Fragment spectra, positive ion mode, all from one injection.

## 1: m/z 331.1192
83.0605:100[C4H7N2+] 249.0656:18[C15H9N2O2+ (C4H6N2 lost)] 331.1187:54[precursor]
Assignment: [M+H]+ of C19H14N4O2; best candidate, uncertain: Auranthine, O=C1NC2CCc3nc4ccccc4c(=O)n3C2=Nc2ccccc21. Estimated probability 0.58. Eluted at 199 s.
Candidates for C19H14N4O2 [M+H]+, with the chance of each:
58% Auranthine, O=C1NC2CCc3nc4ccccc4c(=O)n3C2=Nc2ccccc21
3% Cn1cncc1C1(O)c2ccccc2-n2c1nc1ccccc1c2=O (in silico)
3% N#CCCC1NC(=O)c2ccccc2-n2c1nc1ccccc1c2=O
36% something else

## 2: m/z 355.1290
86.0964:2 91.0543:2 103.0543:20[C8H7+] 110.0595:4[C6H8NO+] 121.0648:93[C8H9O+] 130.0652:53[C9H8N+] 131.0490:29[C9H7O+] 135.0806:11[C9H11O+] 138.0548:8[C7H8NO2+] 163.0751:7[C10H11O2+] 166.0500:33[C8H8NO3+] 190.0860:13[C11H12NO2+] 267.1126:17[C16H15N2O2+ (C3H4O3 lost)] 277.0969:2 295.1071:85[C17H15N2O3+ (C2H4O2 lost)] 310.1067:6[C18H16NO4+ (CH3NO lost)] 327.1338:45[C18H19N2O4+ (CO lost)] 355.1292:100[precursor]
Assignment: Tentative composition C19H19N2O5+. Estimated probability 0.51. Eluted at 199 s.

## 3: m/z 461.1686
78.9008:3 80.0714:3 86.0965:3[C5H12N+] 130.0500:3[C5H8NO3+] 145.0281:3[C9H5O2+] 177.0546:45[C10H9O3+] 183.0865:3[C6H15O6+] 199.0367:6[C10H8NaO3+] 216.0615:3 268.0937:11[C14H15NNaO3+] 461.1675:100[precursor]
Assignment: Ion C24H26N2NaO6+, likely [M+Na]+ of C24H26N2O6; structure open. Estimated probability 0.78. Eluted at 200 s.
Candidates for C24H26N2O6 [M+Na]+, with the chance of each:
10% COc1cc(C=CC(=O)NCC=CCNC(=O)C=Cc2ccc(O)c(OC)c2)ccc1O (in silico)
5% COc1cc(C=CC(=O)NC2CCC2NC(=O)C=Cc2ccc(O)c(OC)c2)ccc1O (in silico)
4% COc1ccc(C=CC(=O)NC2CC(NC(=O)C=Cc3ccc(OC)c(O)c3)C2)cc1O
3% COc1cc(C=CC(=O)N2CCN(C(=O)C=Cc3ccc(O)c(OC)c3)CC2)ccc1O
78% something else

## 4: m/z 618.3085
76.0218:29[C2H6NS+] 84.0446:7[C4H6NO+] 95.0857:4[C7H11+] 99.0806:5[C6H11O+] 109.1012:42[C8H13+] 139.1117:88[C9H15O+] 144.0117:8[C5H6NO2S+] 151.1117:15[C10H15O+] 155.1067:43[C9H15O2+] 162.0220:50[C5H8NO3S+] 173.1173:99[C9H17O3+] 179.0485:100 193.1230:8[C12H17O2+] 211.1325:14[C12H19O3+] 233.0589:30 275.2001:11[C18H27O2+] 293.2106:53[C18H29O3+] 308.0901:97
Assignment: Ion C28H48N3O10S+, likely [M+H]+ of C28H47N3O10S; structure open. Estimated probability 0.71. Eluted at 200 s.

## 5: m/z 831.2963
86.0971:4[C5H12N+] 147.0440:18[C9H7O2+] 152.2010:3 176.1760:3 204.1016:6[C12H14NO2+] 213.1262:5 214.1306:4 463.1830:76 557.4318:4 585.9277:4 718.4053:6 756.6858:4 813.4094:12 831.2918:100[precursor]
Assignment: Tentative composition C41H48N2NaO15+. Another ion of the same compound would help confirm this. Estimated probability 0.77. Eluted at 201 s.

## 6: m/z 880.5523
86.0965:100[C5H12N+] 157.0974:10[C7H13N2O2+] 183.1494:37[C10H19N2O+] 185.0922:15[C8H13N2O3+] 197.1289:10[C10H17N2O2+] 201.1238:7[C9H17N2O3+] 211.1442:34[C11H19N2O2+] 226.1189:7[C10H16N3O3+] 229.1548:62[C11H21N2O3+] 242.1497:28[C11H20N3O3+] 280.1662:9[C14H22N3O3+] 298.1752:40 316.1866:18 339.2011:8 526.3244:39 539.3213:11 634.3905:10 652.4041:20
Assignment: Tentative composition C42H74N9O11+. Estimated probability 0.57. Eluted at 201 s.

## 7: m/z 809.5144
86.0965:33[C5H12N+] 143.1179:14[C7H15N2O+] 145.0286:28[C9H5O2+] 175.0391:21[C10H7O3+] 177.0547:100[C10H9O3+] 183.1491:41[C10H19N2O+] 185.0919:10[C8H13N2O3+] 207.0653:62 211.1441:37[C11H19N2O2+] 229.1550:53[C11H21N2O3+] 265.1541:37[C14H21N2O3+] 280.1649:19[C14H22N3O3+] 298.1756:46[C14H24N3O4+] 316.1875:22 441.2052:13 526.3234:39[C25H44N5O7+] 553.3708:10 581.3665:32
Assignment: Tentative composition C39H69N8O10+. Estimated probability 0.56. Eluted at 201 s.

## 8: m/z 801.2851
86.0967:4[C5H12N+] 90.9261:3 103.0709:3 131.9729:3 370.7232:3 433.1740:14 463.1848:47 736.4621:4 801.2872:100[precursor]
Assignment: Ion C40H46N2NaO14+, likely [M+Na]+ of C40H46N2O14; structure open. Class: Cinnamic acids and derivatives. Another ion of the same compound would help confirm this. Estimated probability 0.83. Eluted at 202 s.

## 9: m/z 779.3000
145.0282:19[C9H5O2+] 147.0441:4 177.0547:100[C10H9O3+] 207.0649:7[C11H11O4+] 265.1544:28[C14H21N2O3+] 291.1318:3 441.2014:9[C24H29N2O6+]
Assignment: Ion C40H47N2O14+, likely [M+H]+ of C40H46N2O14; structure open. Class: Cinnamic acids and derivatives. Estimated probability 0.89. Eluted at 203 s.

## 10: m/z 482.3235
83.0604:2[C4H7N2+] 91.0542:1 93.0702:1[C7H9+] 95.0605:3[C5H7N2+] 95.0856:3[C7H11+] 109.1013:8[C8H13+] 110.0713:27[C5H8N3+] 112.0870:2[C5H10N3+] 119.0858:3[C9H11+] 137.0961:6[C9H13O+] 155.1070:3[C9H15O2+] 156.0769:17[C6H10N3O2+] 173.1175:6[C9H17O3+] 277.2156:1 436.3171:16[C24H42N3O4+ (CH2O2 lost)] 438.3321:2[C24H44N3O4+ (CO2 lost)] 464.3127:2[C25H42N3O5+ (H2O lost)] 482.3227:100[precursor]
Assignment: Tentative composition C25H44N3O6+. Class: Carboxylic acids and derivatives. A better scan would help confirm this. Estimated probability 0.74. Eluted at 204 s.

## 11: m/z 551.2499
97.0648:15[C6H9O+] 124.0758:12[C7H10NO+] 148.1120:6[C10H14N+] 165.1388:7[C10H17N2+] 166.0501:7[C8H8NO3+] 166.1227:55[C10H16NO+] 193.0604:6[C9H9N2O3+] 193.1336:69[C11H17N2O+] 194.1177:12[C11H16NO2+] 215.1183:10[C13H15N2O+] 243.1125:9[C14H15N2O2+] 261.1236:7[C14H17N2O3+] 275.1380:6[C15H19N2O3+] 358.2136:8[C20H28N3O3+] 359.1980:7[C20H27N2O4+] 386.2076:23[C21H28N3O4+] 404.1820:6[C20H26N3O6+] 551.2500:100[precursor]
Assignment: Tentative composition C29H35N4O7+. Estimated probability 0.51. Eluted at 206 s.

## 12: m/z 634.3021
76.0219:10[C2H6NS+] 116.0165:8[C4H6NOS+] 144.0117:7[C5H6NO2S+] 162.0220:20[C5H8NO3S+] 179.0490:18 231.0444:10 233.0580:12[C8H13N2O4S+] 285.1264:24 291.1948:17[C18H27O3+] 308.0903:9 323.1692:10 348.1990:13[C20H30NO2S+] 349.1847:11 366.2113:18 367.1953:14 469.2354:22 487.2472:100[C23H39N2O7S+] 559.2669:8[C26H43N2O9S+ (C2H5NO2 lost)]
Assignment: Ion C28H48N3O11S+, likely [M+H]+ of C28H47N3O11S; structure open. Estimated probability 0.76. Eluted at 207 s.

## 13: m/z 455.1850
76.0217:7[C2H6NS+] 79.0544:22[C6H7+] 84.0445:20[C4H6NO+] 97.0649:11[C6H9O+] 107.0491:54[C7H7O+] 109.0648:12[C7H9O+] 122.0270:100[C3H8NO2S+] 130.0499:31[C5H8NO3+] 142.0320:6[C6H8NOS+] 149.0599:5[C9H9O2+] 159.1166:6[C12H15+] 177.0547:7[C10H9O3+] 177.1274:26[C12H17O+] 187.1113:7[C13H15O+] 188.0380:15[C7H10NO3S+] 205.1222:19[C13H17O2+] 234.0430:16[C8H12NO5S+] 251.0696:91[C8H15N2O5S+]
Assignment: Tentative composition C21H31N2O7S+. Estimated probability 0.76. Eluted at 214 s.

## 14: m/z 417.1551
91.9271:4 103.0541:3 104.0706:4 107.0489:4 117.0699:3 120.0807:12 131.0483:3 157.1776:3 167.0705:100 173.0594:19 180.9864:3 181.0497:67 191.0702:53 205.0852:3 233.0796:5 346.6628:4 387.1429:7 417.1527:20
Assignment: Low-mass fragments fit 120.0807 C8H10N+. Tentative formulas, best first: C23H21N4O4+ (score 0.22, explains 81%). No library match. Eluted at 215 s.

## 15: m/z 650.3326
76.0218:7[C2H6NS+] 95.0855:4[C7H11+] 99.0804:5[C6H11O+] 109.1011:12[C8H13+] 119.0855:4[C9H11+] 137.0961:7[C9H13O+] 151.1118:44[C10H15O+] 155.1067:7[C9H15O2+] 162.0220:11[C5H8NO3S+] 173.1174:15[C9H17O3+] 177.0327:5 177.1275:8[C12H17O+] 179.0485:23 187.1327:3 233.0589:5 275.1999:9[C18H27O2+] 293.2106:100[C18H29O3+] 308.0905:18
Assignment: Tentative composition C29H52N3O11S+. Another ion of the same compound would help confirm this. Estimated probability 0.56. Eluted at 216 s.

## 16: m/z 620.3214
76.0218:6[C2H6NS+] 81.0700:2 93.0699:3 95.0853:2 99.0805:3 121.1011:2 151.1118:5[C10H15O+] 162.0220:9[C5H8NO3S+] 179.0485:19 221.1535:3 233.0590:5 277.2158:37[C18H29O2+] 295.2262:100[C18H31O3+] 308.0905:15 447.3471:2
Assignment: Tentative composition C28H50N3O10S+. Estimated probability 0.88. Eluted at 217 s.

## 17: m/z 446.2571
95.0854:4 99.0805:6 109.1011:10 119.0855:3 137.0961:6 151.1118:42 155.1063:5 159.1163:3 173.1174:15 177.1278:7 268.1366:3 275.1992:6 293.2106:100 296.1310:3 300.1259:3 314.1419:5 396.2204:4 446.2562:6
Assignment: Tentative formulas, best first: C22H40NO6S+ (score 0.87, explains 97%). Top candidate: [M+H]+ of C22H39NO6S. Assuming C22H40NO6S+: assigned ions: 314.1419 C15H24NO4S+, 293.2106 C18H29O3+, 275.1992 C18H27O2+, 177.1278 C12H17O+, 173.1174 C9H17O3+, 155.1063 C9H15O2+, 151.1118 C10H15O+, 137.0961 C9H13O+, 109.1011 C8H13+, 99.0805 C6H11O+. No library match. Eluted at 218 s.

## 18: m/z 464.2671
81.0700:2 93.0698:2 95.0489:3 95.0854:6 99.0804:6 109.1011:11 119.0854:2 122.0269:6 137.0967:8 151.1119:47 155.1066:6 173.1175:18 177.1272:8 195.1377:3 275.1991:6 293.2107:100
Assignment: Low-mass fragments fit 173.1175 C9H17O3+, 151.1119 C10H15O+, 137.0967 C9H13O+, 109.1011 C8H13+, 95.0854 C7H11+. Formula: undetermined. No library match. Eluted at 219 s.

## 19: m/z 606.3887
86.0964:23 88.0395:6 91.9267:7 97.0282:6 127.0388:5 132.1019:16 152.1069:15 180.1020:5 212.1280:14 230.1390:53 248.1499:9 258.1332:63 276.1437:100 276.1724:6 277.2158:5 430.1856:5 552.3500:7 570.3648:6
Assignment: Low-mass fragments fit 88.0395 C3H6NO2+, 86.0964 C5H12N+. Formula: undetermined. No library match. Eluted at 222 s.

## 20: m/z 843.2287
109.0287:3[C6H5O2+] 127.0382:2[C6H7O3+] 145.0289:4[C9H5O2+] 152.1072:7 177.0552:18[C10H9O3+] 180.1019:21 181.1048:4 306.1337:11 307.1365:4 321.8317:2 329.0842:9[C12H18NaO9+] 343.0790:27[C16H16NaO7+] 380.0479:2 537.1346:17[C26H26NaO11+] 545.4794:2 555.1482:4 638.7516:2 843.2317:100[precursor]
Assignment: Ion C38H44NaO20+, likely [M+Na]+ of C38H44O20; structure open. A better scan would help confirm this. Estimated probability 0.80. Eluted at 225 s.

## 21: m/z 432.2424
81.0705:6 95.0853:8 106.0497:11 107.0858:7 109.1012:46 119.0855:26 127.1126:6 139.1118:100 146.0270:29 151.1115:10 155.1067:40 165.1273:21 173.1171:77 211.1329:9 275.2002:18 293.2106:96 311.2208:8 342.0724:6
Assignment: Low-mass fragments fit 127.1126 C8H15O+, 119.0855 C9H11+, 109.1012 C8H13+, 107.0858 C8H11+, 106.0497 C3H8NO3+, 95.0853 C7H11+, 81.0705 C6H9+. Tentative formulas, best first: C21H38NO6S+ (score 0.26, explains 95%). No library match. Eluted at 225 s.

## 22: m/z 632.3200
76.0218:32[C2H6NS+] 95.0855:7[C7H11+] 109.1012:27[C8H13+] 137.0959:12[C9H13O+] 144.0115:11[C5H6NO2S+] 155.1063:13[C9H15O2+] 162.0221:54[C5H8NO3S+] 173.1171:30[C9H17O3+] 179.0486:100 233.0595:18 275.2006:38[C18H27O2+] 293.2104:33[C18H29O3+] 307.2255:18 308.0908:34 350.2153:21 400.2517:13[C21H38NO4S+] 453.2416:15 485.2690:24[C24H41N2O6S+]
Assignment: Ion C29H50N3O10S+, likely [M+H]+ of C29H49N3O10S; structure open. Estimated probability 0.80. Eluted at 227 s.

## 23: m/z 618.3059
76.0219:14[C2H6NS+] 116.0169:11[C4H6NOS+] 125.0961:17[C8H13O+] 139.1117:8[C9H15O+] 144.0113:8[C5H6NO2S+] 145.0608:100[C5H9N2O3+] 162.0219:34[C5H8NO3S+] 179.0485:46 233.0599:9 285.1273:7 293.2104:15[C18H29O3+] 299.1421:9 308.0902:12 368.2245:13[C20H34NO3S+] 386.2347:9 453.2428:18 471.2522:36[C23H39N2O6S+] 618.3072:8[precursor]
Assignment: Tentative composition C28H48N3O10S+. Estimated probability 0.56. Eluted at 227 s.

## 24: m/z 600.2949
81.0700:5[C6H9+] 93.0699:4 95.0855:4[C7H11+] 168.0841:10[C9H14NS+] 231.0435:6 242.1208:10[C12H20NO2S+] 264.1414:5[C15H22NOS+] 270.1029:10[C18H12N3+] 275.2002:7[C18H27O2+] 282.1517:28[C15H24NO2S+] 344.1399:5 350.2149:14[C20H32NO2S+] 368.2256:9[C20H34NO3S+] 384.1715:22[C18H28N2O5S+•] 385.1786:4 453.2417:100[C23H37N2O5S+] 525.2625:6[C26H41N2O7S+ (C2H5NO2 lost)] 600.2950:4[precursor]
Assignment: Tentative composition C28H46N3O9S+. A better scan would help confirm this. Estimated probability 0.70. Eluted at 231 s.

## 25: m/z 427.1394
83.0494:3 117.0335:3 145.0283:38[C9H5O2+] 177.0546:100[C10H9O3+] 207.0207:3 236.8236:3 360.4420:3 427.1380:22[precursor]
Assignment: Tentative composition C23H23O8+. Estimated probability 0.84. Eluted at 232 s.
Candidates, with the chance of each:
24% Diferuloyl glycerol, COc1cc(C=CC(=O)OCC(O)COC(=O)C=Cc2ccc(O)c(OC)c2)ccc1O as [M+H-H2O]+
5% COc1cc(C=CC(=O)C(CC(=O)O)=C(O)C=Cc2ccc(O)c(OC)c2)ccc1O as [M+H]+
4% 1,2-diferuloyl-glycerol, COc1cc(C=CC(=O)OCC(CO)OC(=O)C=Cc2ccc(O)c(OC)c2)ccc1O as [M+H-H2O]+
67% something else

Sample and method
Organism: Zea mays
Acquired on: Q-Exactive
Study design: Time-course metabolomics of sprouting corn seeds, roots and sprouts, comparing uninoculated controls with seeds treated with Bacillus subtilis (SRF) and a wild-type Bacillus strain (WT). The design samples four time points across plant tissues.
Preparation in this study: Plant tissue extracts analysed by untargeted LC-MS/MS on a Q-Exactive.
Time: time point T3
Treatment: uninoculated control
Material: seed
Study: Corn Time Laps II
